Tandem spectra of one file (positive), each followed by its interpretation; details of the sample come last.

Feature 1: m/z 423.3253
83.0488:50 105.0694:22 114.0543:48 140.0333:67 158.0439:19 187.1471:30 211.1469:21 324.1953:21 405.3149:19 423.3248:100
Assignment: Tentative composition C29H43O2+. RT 13.4 min.
Peaks: 423.3248 precursor | 405.3149 C29H41O+ | 211.1469 C16H19+ | 187.1471 C14H19+ | 105.0694 C8H9+ | 83.0488 C5H7O+

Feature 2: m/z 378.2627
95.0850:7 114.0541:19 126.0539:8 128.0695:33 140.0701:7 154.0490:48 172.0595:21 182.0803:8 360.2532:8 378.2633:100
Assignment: C22H36NO4+; most likely C22H35NO4 as [M+H]+. No structure assigned. RT 13.4 min.
Peaks: 378.2633 precursor | 360.2532 C22H34NO3+ | 182.0803 C9H12NO3+ | 172.0595 C7H10NO4+ | 154.0490 C7H8NO3+ | 140.0701 C7H10NO2+ | 114.0541 C5H8NO2+ | 95.0850 C7H11+

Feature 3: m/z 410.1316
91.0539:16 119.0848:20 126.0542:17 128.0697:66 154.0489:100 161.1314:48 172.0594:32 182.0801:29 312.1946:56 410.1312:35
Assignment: By mass alone: 119.0848 C9H11+, 91.0539 C7H7+. Commonly read as 91.0539 (benzyl or tropylium), though other structures fit. Formula: undetermined. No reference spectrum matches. RT 13.4 min.

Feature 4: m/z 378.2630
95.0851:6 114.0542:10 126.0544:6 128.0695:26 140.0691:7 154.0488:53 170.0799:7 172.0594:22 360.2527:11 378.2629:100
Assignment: C22H36NO4+; most likely C22H35NO4 as [M+H]+. No structure assigned. RT 13.4 min.

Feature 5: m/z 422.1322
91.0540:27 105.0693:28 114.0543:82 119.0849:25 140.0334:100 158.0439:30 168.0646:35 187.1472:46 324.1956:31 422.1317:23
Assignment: By mass alone: 140.0334 C6H6NO3+, 119.0849 C9H11+, 114.0543 C5H8NO2+, 105.0693 C8H9+, 91.0540 C7H7+. Commonly read as 91.0540 (benzyl or tropylium), though other structures fit. Formula candidates: C15H25N3O9P+, score 0.24; C21H29BrNO3+, score 0.12. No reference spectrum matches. RT 13.4 min.

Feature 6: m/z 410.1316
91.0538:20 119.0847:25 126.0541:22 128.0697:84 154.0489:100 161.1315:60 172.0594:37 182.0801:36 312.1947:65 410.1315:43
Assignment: By mass alone: 161.1315 C12H17+, 119.0847 C9H11+, 91.0538 C7H7+. Commonly read as 91.0538 (benzyl or tropylium), though other structures fit. Formula candidates: C20H29BrNO3+, score 0.14. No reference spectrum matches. RT 13.4 min.

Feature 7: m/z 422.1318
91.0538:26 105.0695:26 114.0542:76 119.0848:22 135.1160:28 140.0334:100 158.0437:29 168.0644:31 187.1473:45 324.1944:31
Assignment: By mass alone: 140.0334 C6H6NO3+, 135.1160 C10H15+, 119.0848 C9H11+, 114.0542 C5H8NO2+, 105.0695 C8H9+, 91.0538 C7H7+. Commonly read as 91.0538 (benzyl or tropylium), though other structures fit. Formula: undetermined. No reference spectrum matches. RT 13.5 min.

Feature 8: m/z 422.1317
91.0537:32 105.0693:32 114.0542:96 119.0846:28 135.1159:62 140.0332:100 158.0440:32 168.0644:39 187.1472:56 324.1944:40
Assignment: By mass alone: 135.1159 C10H15+, 119.0846 C9H11+, 114.0542 C5H8NO2+, 105.0693 C8H9+, 91.0537 C7H7+. Commonly read as 91.0537 (benzyl or tropylium), though other structures fit. Formula: undetermined. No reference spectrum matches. RT 13.5 min.

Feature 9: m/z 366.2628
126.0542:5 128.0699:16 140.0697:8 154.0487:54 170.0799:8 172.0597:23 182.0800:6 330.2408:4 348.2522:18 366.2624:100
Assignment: Composition C21H36NO4+; not identified further. RT 13.5 min.
Peaks: 366.2624 precursor | 348.2522 C21H34NO3+ | 330.2408 C21H32NO2+ | 182.0800 C9H12NO3+ | 172.0597 C7H10NO4+ | 140.0697 C7H10NO2+ | 128.0699 C6H10NO2+ | 126.0542 C6H8NO2+

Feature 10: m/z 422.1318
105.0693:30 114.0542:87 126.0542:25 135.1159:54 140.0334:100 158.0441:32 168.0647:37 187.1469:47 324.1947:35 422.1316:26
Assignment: By mass alone: 140.0334 C6H6NO3+, 135.1159 C10H15+, 114.0542 C5H8NO2+, 105.0693 C8H9+. Formula: undetermined. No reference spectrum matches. RT 13.5 min.

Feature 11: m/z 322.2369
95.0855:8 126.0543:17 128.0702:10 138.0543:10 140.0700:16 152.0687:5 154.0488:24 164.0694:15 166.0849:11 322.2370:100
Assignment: Composition C19H32NO3+; not identified further. RT 13.5 min.
Peaks: 322.2370 precursor | 140.0700 C7H10NO2+ | 138.0543 C7H8NO2+ | 128.0702 C6H10NO2+ | 126.0543 C6H8NO2+ | 95.0855 C7H11+

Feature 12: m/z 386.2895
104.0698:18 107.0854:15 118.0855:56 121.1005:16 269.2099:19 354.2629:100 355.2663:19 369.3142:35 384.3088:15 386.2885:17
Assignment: C21H40NO5+; most likely C21H39NO5 as [M+H]+. No structure assigned. RT 13.6 min.
Peaks: 386.2885 precursor | 354.2629 C20H36NO4+ | 269.2099 C16H29O3+ | 121.1005 C9H13+ | 118.0855 C5H12NO2+ | 107.0854 C8H11+ | 104.0698 C4H10NO2+

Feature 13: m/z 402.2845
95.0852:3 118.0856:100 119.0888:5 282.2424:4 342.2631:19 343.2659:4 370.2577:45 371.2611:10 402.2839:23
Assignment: Tentative composition C21H40NO6+. RT 13.6 min.
Peaks: 402.2839 precursor | 370.2577 C20H36NO5+ | 342.2631 C19H36NO4+ | 282.2424 C17H32NO2+ | 118.0856 C5H12NO2+

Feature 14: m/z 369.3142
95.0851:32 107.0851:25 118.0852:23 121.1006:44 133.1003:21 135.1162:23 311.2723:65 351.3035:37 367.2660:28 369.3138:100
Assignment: Tentative composition C26H41O+. Another ion of the same compound would help confirm this. RT 13.7 min.
Peaks: 369.3138 precursor | 351.3035 C26H39+ | 311.2723 C23H35+ | 135.1162 C10H15+ | 133.1003 C10H13+ | 121.1006 C9H13+ | 107.0851 C8H11+ | 95.0851 C7H11+

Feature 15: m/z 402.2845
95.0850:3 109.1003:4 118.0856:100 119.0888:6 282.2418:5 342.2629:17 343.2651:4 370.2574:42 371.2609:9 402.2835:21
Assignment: Tentative composition C21H40NO6+. RT 13.7 min.
Peaks: 402.2835 precursor | 370.2574 C20H36NO5+ | 342.2629 C19H36NO4+ | 282.2418 C17H32NO2+ | 118.0856 C5H12NO2+

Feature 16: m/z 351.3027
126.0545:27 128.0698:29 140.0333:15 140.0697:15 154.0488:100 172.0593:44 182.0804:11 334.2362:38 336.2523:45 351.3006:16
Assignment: By mass alone: 140.0333 C6H6NO3+. Formula: undetermined. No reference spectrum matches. RT 13.7 min.

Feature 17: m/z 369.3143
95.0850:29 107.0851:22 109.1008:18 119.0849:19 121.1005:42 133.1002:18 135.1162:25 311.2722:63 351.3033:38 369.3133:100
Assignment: Tentative composition C26H41O+. Another ion of the same compound would help confirm this. RT 13.7 min.
Peaks: 369.3133 precursor | 351.3033 C26H39+ | 311.2722 C23H35+ | 135.1162 C10H15+ | 133.1002 C10H13+ | 121.1005 C9H13+ | 119.0849 C9H11+ | 109.1008 C8H13+ | 107.0851 C8H11+ | 95.0850 C7H11+

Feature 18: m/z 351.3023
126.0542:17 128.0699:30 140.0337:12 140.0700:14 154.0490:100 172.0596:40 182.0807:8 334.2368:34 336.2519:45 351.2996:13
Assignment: By mass alone: 140.0337 C6H6NO3+. Formula: undetermined. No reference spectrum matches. RT 13.7 min.

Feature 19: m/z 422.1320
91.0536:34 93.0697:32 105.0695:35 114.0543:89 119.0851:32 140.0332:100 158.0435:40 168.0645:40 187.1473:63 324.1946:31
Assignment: By mass alone: 140.0332 C6H6NO3+, 119.0851 C9H11+, 114.0543 C5H8NO2+, 105.0695 C8H9+, 93.0697 C7H9+, 91.0536 C7H7+. Commonly read as 91.0536 (benzyl or tropylium), though other structures fit. Formula candidates: C21H29BrNO3+, score 0.12. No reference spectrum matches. RT 13.7 min.

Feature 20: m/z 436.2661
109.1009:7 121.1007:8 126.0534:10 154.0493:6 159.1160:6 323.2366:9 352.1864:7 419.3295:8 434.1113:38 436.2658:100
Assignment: By mass alone: 159.1160 C12H15+, 121.1007 C9H13+, 109.1009 C8H13+. Formula: undetermined. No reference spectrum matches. RT 13.8 min.

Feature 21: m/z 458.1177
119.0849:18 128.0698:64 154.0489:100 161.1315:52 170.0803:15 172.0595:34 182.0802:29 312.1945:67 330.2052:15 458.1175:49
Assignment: By mass alone: 161.1315 C12H17+, 119.0849 C9H11+. Formula: undetermined. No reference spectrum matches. RT 13.8 min.

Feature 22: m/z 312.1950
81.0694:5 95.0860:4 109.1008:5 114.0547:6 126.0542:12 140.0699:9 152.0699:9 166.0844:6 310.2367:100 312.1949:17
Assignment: By mass alone: 114.0547 C5H8NO2+, 109.1008 C8H13+. Formula: undetermined. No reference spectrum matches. RT 13.9 min.

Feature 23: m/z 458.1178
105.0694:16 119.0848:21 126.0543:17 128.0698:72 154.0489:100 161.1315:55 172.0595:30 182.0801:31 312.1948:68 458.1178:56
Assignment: By mass alone: 161.1315 C12H17+, 119.0848 C9H11+, 105.0694 C8H9+. Formula: undetermined. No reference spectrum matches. RT 13.9 min.

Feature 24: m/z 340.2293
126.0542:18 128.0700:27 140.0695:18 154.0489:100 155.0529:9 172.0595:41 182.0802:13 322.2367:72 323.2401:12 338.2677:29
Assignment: Formula: undetermined. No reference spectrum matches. RT 13.9 min.

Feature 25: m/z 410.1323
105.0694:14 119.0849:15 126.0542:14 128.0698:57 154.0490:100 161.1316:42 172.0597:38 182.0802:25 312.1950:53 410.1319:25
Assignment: By mass alone: 161.1316 C12H17+, 119.0849 C9H11+, 105.0694 C8H9+. Formula candidates: C20H29BrNO3+, score 0.15. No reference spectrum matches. RT 14.0 min.

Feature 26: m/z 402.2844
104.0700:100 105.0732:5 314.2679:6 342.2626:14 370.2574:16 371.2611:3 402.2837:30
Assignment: Tentative composition C21H40NO6+. Class: Carboxylic acids and derivatives. RT 14.0 min.
Peaks: 402.2837 precursor | 370.2574 C20H36NO5+ | 342.2626 C19H36NO4+ | 314.2679 C18H36NO3+ | 104.0700 C4H10NO2+

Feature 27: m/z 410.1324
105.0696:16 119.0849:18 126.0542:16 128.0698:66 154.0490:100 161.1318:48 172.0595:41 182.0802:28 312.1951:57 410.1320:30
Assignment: By mass alone: 161.1318 C12H17+, 119.0849 C9H11+, 105.0696 C8H9+. Formula: undetermined. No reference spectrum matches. RT 14.0 min.

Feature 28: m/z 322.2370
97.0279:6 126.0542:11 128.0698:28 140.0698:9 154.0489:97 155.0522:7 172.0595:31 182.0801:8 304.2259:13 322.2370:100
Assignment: C19H32NO3+; most likely C19H31NO3 as [M+H]+. No structure assigned. RT 14.0 min.
Peaks: 322.2370 precursor | 304.2259 C19H30NO2+ | 182.0801 C9H12NO3+ | 154.0489 C7H8NO3+ | 140.0698 C7H10NO2+ | 128.0698 C6H10NO2+ | 126.0542 C6H8NO2+ | 97.0279 C5H5O2+

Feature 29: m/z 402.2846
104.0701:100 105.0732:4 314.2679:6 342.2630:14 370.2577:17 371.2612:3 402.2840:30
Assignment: Tentative composition C21H40NO6+. Class: Carboxylic acids and derivatives. RT 14.1 min.
Peaks: 402.2840 precursor | 370.2577 C20H36NO5+ | 342.2630 C19H36NO4+ | 314.2679 C18H36NO3+ | 104.0701 C4H10NO2+

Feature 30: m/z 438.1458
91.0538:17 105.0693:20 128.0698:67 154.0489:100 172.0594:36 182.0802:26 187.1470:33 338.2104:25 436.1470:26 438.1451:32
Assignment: By mass alone: 105.0693 C8H9+, 91.0538 C7H7+. Commonly read as 91.0538 (benzyl or tropylium), though other structures fit. Formula candidates: C24H25NO5P+, score 0.32. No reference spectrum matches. RT 14.1 min.

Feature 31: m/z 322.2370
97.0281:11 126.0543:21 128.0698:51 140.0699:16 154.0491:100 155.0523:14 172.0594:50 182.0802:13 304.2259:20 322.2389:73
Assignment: C19H32NO3+; most likely C19H31NO3 as [M+H]+. No structure assigned. RT 14.1 min.
Peaks: 322.2389 precursor | 304.2259 C19H30NO2+ | 182.0802 C9H12NO3+ | 154.0491 C7H8NO3+ | 140.0699 C7H10NO2+ | 128.0698 C6H10NO2+ | 126.0543 C6H8NO2+ | 97.0281 C5H5O2+

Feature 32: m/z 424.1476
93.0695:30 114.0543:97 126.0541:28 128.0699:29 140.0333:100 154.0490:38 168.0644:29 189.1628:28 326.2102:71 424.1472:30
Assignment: By mass alone: 140.0333 C6H6NO3+, 114.0543 C5H8NO2+, 93.0695 C7H9+. Formula candidates: C21H31BrNO3+, score 0.09. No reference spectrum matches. RT 14.1 min.

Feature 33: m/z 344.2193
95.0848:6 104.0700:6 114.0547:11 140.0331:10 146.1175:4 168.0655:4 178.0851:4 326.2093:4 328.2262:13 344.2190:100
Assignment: C19H31NNaO3+; most likely C19H31NO3 as [M+Na]+. No structure assigned. Another ion of the same compound would help confirm this. RT 14.1 min.
Peaks: 344.2190 precursor | 326.2093 C19H29NNaO2+ | 168.0655 C8H10NO3+ | 146.1175 C7H16NO2+ | 114.0547 C5H8NO2+ | 104.0700 C4H10NO2+ | 95.0848 C7H11+

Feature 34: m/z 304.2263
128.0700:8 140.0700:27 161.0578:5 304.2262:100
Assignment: Tentative composition C19H30NO2+. RT 14.1 min.
Peaks: 304.2262 precursor | 140.0700 C7H10NO2+ | 128.0700 C6H10NO2+

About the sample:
Species: Melophlus (sponge)
Preparation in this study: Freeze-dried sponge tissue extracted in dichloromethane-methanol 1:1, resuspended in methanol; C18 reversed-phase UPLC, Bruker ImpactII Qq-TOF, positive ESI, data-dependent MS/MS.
Setting: Guam
Material: frozen sponge tissue
Method: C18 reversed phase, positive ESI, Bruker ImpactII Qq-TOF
Extract: dichloromethane-methanol (1:1)
Project: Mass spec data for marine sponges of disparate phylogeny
Tags: Marine sponge, Natural products
